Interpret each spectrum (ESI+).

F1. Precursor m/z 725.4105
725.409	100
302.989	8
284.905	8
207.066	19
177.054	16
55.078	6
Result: Tentative composition C38H61O13+. (p = 0.81). Retention 5.3 min.
Fragment ions: m/z 725.409 C38H61O13+ (precursor); m/z 207.066 C11H11O4+; m/z 177.054 C10H9O3+

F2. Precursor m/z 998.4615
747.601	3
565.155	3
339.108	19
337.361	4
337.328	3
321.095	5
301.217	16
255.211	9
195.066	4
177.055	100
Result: Tentative composition C48H72NO21+. (p = 0.70). Retention 5.3 min.
Fragment ions: m/z 339.108 C16H19O8+; m/z 301.217 C20H29O2+; m/z 255.211 C19H27+; m/z 195.066 C10H11O4+; m/z 177.055 C10H9O3+

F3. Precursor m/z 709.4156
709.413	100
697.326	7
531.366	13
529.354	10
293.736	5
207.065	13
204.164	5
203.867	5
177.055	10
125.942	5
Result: C38H61O12+; most likely C38H60O12 as [M+H]+. No structure assigned. A better scan would help confirm this. (p = 0.71). Retention 5.3 min.
Fragment ions: m/z 709.413 C38H61O12+ (precursor); m/z 531.366 C32H51O6+; m/z 529.354 C32H49O6+; m/z 207.065 C11H11O4+; m/z 177.055 C10H9O3+

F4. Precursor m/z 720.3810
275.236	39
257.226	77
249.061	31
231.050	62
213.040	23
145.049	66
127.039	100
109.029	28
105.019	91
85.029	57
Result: Tentative composition C34H58NO15+. (p = 0.59). Retention 5.5 min.
Fragment ions: m/z 275.236 C19H31O+; m/z 257.226 C19H29+; m/z 249.061 C9H13O8+; m/z 231.050 C9H11O7+; m/z 213.040 C9H9O6+; m/z 145.049 C6H9O4+; m/z 127.039 C6H7O3+; m/z 109.029 C6H5O2+; m/z 105.019 C3H5O4+; m/z 85.029 C4H5O2+

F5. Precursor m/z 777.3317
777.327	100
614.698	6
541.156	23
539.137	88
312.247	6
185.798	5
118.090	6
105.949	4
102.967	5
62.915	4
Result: Tentative composition C37H54NaO16+. (p = 0.66). Retention 5.6 min.
Fragment ions: m/z 777.327 C37H54NaO16+ (precursor); m/z 539.137 C22H28NaO14+

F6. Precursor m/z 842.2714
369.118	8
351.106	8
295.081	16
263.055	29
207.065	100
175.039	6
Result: Tentative composition C37H48NO21+. (p = 0.54). Retention 5.6 min.
Fragment ions: m/z 369.118 C17H21O9+; m/z 351.106 C17H19O8+; m/z 295.081 C14H15O7+; m/z 263.055 C13H11O6+; m/z 207.065 C11H11O4+; m/z 175.039 C10H7O3+

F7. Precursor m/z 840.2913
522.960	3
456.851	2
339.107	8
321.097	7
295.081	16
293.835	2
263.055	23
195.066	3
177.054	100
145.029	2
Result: Tentative composition C38H50NO20+. (p = 0.51). Retention 5.7 min.
Fragment ions: m/z 339.107 C16H19O8+; m/z 321.097 C16H17O7+; m/z 295.081 C14H15O7+; m/z 263.055 C13H11O6+; m/z 177.054 C10H9O3+

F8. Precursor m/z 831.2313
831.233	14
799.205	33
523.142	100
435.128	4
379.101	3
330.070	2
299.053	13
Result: Tentative composition C39H43O20+. A better scan would help confirm this. Retention 5.7 min.

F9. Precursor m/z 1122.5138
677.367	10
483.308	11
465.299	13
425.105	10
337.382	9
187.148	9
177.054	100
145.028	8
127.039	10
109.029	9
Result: Tentative composition C50H85KNO24+. This ion alone may not settle the call. (p = 0.58). Retention 5.9 min.
Fragment ions: m/z 677.367 C35H58KO10+; m/z 425.105 C14H26KO12+; m/z 337.382 C24H49+; m/z 187.148 C14H19+; m/z 177.054 C10H9O3+; m/z 145.028 C9H5O2+; m/z 127.039 C6H7O3+; m/z 109.029 C6H5O2+

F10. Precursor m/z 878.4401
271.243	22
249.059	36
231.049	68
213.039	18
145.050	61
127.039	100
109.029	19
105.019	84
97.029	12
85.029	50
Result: Tentative composition C41H68NO19+. (p = 0.68). Retention 6.5 min.
Fragment ions: m/z 271.243 C20H31+; m/z 231.049 C9H11O7+; m/z 213.039 C9H9O6+; m/z 145.050 C6H9O4+; m/z 127.039 C6H7O3+; m/z 109.029 C6H5O2+; m/z 105.019 C3H5O4+; m/z 97.029 C5H5O2+; m/z 85.029 C4H5O2+

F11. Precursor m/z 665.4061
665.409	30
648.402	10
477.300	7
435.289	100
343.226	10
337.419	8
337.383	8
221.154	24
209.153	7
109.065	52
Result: By mass alone: 109.065 C7H9O+. Candidate ion formulas, none certain: C41H53N4O4+ (score 0.10, explains 79%). Retention 6.6 min.

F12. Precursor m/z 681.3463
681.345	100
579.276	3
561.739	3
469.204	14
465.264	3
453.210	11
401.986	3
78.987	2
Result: C33H54NaO13+; most likely C33H54O13 as [M+Na]+. No structure assigned. This ion alone may not settle the call. (p = 0.88). Retention 6.8 min.
Fragment ions: m/z 681.345 C33H54NaO13+ (precursor); m/z 579.276 C28H44NaO11+; m/z 469.204 C21H34NaO10+; m/z 453.210 C21H34NaO9+

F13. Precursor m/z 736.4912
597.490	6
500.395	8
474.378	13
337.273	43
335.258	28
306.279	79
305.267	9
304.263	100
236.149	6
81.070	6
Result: Tentative composition C39H72NNaO8P+. This ion alone may not settle the call. (p = 0.53). Retention 7.3 min.
Fragment ions: m/z 335.258 C21H35O3+; m/z 306.279 C20H36NO+; m/z 304.263 C20H34NO+; m/z 236.149 C10H22NO5+; m/z 81.070 C6H9+

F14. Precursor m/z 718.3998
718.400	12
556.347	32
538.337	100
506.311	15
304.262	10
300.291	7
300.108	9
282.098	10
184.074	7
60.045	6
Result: Neutral losses: C6H10O5 to 556.347, C6H12O6 to 538.337. By mass alone: 60.045 C2H6NO+. Candidate ion formulas, none certain: C35H60NO14+ (score 0.46, explains 92%). Retention 7.3 min.

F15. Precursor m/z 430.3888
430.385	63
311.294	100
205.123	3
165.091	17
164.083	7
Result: Candidate ion formulas, none certain: C25H52NO4+ (score 0.86, explains 93%). Under C25H52NO4+: fragments: 311.294 C20H39O2+, 165.091 C10H13O2+. Retention 7.6 min.

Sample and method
Organism: Pentas
Instrument: Orbitrap Fusion
Study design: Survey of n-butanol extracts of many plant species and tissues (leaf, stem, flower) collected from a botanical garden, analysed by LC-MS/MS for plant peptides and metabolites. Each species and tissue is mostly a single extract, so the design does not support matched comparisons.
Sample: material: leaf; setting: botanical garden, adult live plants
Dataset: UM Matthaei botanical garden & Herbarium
Tags: Plant peptides
